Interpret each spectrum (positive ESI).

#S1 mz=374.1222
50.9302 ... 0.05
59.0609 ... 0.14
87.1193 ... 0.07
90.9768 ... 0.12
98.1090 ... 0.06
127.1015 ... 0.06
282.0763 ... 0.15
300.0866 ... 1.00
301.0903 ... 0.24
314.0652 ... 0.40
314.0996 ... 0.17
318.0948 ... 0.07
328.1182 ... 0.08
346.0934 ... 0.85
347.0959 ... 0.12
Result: C19H20NO7+; most likely C19H19NO7 as [M+H]+. No structure assigned. Retention 170 s.

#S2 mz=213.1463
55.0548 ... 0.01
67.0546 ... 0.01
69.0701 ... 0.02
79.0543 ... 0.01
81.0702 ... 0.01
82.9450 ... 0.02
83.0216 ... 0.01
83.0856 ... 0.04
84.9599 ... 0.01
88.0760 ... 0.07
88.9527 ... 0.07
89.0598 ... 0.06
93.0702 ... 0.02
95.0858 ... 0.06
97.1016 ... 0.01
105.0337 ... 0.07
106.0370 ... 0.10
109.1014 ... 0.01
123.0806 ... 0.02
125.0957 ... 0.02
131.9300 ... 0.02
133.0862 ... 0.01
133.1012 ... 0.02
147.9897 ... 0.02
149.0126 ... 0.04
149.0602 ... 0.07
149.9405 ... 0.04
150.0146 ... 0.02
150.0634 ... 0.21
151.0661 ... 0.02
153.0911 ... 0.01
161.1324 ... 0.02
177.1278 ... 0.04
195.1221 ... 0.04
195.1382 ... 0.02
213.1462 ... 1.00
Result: The ion is C10H22NaO3+. Another ion of the same compound would help confirm this. Retention 171 s.

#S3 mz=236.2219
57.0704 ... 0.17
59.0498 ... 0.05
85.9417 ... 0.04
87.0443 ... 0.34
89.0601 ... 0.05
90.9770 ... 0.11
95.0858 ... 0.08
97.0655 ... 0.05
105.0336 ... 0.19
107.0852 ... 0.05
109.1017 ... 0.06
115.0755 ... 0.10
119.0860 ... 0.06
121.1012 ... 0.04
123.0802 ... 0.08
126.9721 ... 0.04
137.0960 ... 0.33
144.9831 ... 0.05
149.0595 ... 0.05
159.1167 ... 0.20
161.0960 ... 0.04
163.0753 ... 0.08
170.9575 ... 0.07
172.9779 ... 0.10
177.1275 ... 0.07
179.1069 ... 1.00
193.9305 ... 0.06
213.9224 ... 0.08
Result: Ion formula probably C12H30NO3+. This spectrum alone may not be enough to confirm it. Retention 171 s.

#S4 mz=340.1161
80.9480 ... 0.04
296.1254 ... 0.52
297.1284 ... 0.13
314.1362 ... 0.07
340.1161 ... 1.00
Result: C17H19NNaO5+; most likely C17H19NO5 as [M+Na]+. No structure assigned. Another ion of the same compound would help confirm this. Retention 172 s.

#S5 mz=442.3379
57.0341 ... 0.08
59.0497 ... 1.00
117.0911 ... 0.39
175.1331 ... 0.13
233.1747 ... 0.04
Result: Likely PPG (7), CC(O)COC(C)COC(C)COC(C)COC(C)COC(C)COC(C)CO (C21H44O8, [M+NH4]+). Retention 172 s.
Ranked candidates for C21H44O8 [M+NH4]+: 86% PPG (7), CC(O)COC(C)COC(C)COC(C)COC(C)COC(C)COC(C)CO; 3% CC(O)COCC(C)OCC(C)OCC(C)OCC(C)OCC(C)OCC(C)O; 11% something else

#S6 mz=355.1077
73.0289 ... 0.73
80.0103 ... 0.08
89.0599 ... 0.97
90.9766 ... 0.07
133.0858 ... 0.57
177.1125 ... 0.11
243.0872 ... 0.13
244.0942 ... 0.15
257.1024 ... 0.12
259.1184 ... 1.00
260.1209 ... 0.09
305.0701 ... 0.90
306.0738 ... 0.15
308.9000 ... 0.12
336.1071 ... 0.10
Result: Fragments: 305.0701 C13H13N4O3S+, 259.1184 C13H15N4O2+, 89.0599 C4H9O2+. Ion formula probably C14H19N4O5S+. Retention 173 s.

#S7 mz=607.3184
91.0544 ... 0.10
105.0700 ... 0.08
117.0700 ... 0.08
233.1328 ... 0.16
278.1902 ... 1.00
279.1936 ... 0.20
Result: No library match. No formula scored well. Small ions: 117.0700 C9H9+, 105.0700 C8H9+, 91.0544 C7H7+. Retention 174 s.

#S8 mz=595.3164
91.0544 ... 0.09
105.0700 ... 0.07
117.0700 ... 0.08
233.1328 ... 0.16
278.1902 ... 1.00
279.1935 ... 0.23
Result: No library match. No formula scored well. Small ions: 117.0700 C9H9+, 105.0700 C8H9+, 91.0544 C7H7+. Retention 174 s.

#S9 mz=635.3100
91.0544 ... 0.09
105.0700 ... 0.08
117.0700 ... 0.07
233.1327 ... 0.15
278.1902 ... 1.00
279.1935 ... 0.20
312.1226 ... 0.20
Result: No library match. No formula scored well. Small ions: 117.0700 C9H9+, 105.0700 C8H9+, 91.0544 C7H7+. Retention 175 s.

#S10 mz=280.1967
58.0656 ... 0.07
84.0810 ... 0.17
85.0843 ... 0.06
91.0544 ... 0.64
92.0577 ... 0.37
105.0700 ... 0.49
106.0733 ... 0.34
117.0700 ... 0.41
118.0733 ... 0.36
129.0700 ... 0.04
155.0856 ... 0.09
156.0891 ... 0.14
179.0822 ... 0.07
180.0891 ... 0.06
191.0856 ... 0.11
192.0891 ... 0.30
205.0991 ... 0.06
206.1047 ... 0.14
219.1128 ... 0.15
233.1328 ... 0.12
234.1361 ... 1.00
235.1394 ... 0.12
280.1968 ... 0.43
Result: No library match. No formula scored well. Small ions: 58.0656 C3H8N+. Retention 175 s.

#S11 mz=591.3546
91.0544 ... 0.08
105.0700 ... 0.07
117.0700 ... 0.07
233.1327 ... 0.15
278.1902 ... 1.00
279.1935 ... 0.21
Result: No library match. No formula scored well. Small ions: 117.0700 C9H9+, 105.0700 C8H9+, 91.0544 C7H7+. Retention 175 s.

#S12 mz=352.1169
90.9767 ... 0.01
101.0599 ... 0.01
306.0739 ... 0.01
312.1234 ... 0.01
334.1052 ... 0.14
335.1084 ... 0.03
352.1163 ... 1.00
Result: C18H19NNaO5+; most likely C18H19NO5 as [M+Na]+. No structure assigned. Retention 176 s.

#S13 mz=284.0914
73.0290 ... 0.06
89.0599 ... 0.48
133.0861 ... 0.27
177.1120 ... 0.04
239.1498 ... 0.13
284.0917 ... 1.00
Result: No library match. No formula scored well. Small ions: 89.0599 C4H9O2+, 73.0290 C3H5O2+. Retention 177 s.

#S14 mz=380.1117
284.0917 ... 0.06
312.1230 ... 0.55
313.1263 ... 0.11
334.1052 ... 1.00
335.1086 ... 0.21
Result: Ion formula probably C19H19NNaO6+. Another ion of the same compound would help confirm this. Retention 178 s.

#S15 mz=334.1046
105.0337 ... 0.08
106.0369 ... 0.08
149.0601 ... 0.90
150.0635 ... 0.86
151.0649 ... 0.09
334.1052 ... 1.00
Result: The ion is C18H17NNaO4+. Another ion of the same compound would help confirm this. Retention 179 s.

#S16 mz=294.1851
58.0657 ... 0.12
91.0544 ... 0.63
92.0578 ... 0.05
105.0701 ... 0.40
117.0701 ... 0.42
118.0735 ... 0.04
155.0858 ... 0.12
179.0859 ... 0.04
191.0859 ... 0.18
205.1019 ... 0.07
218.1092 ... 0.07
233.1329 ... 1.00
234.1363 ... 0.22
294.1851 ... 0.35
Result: Peaks explained: 233.1329 C18H17+, 117.0701 C9H9+, 91.0544 C7H7+. Likely Amitriptylinoxide, C[N+](C)([O-])CCC=C1c2ccccc2CCc2ccccc21 (C20H23NO, [M+H]+). Retention 179 s.
Ranked candidates for C20H23NO [M+H]+: 83% Amitriptylinoxide, C[N+](C)([O-])CCC=C1c2ccccc2CCc2ccccc21; 17% something else

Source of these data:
Organism: Homo sapiens
Acquired on: Q Exactive
Run type: standard
Extract: ethanol-water (9:1)
Method: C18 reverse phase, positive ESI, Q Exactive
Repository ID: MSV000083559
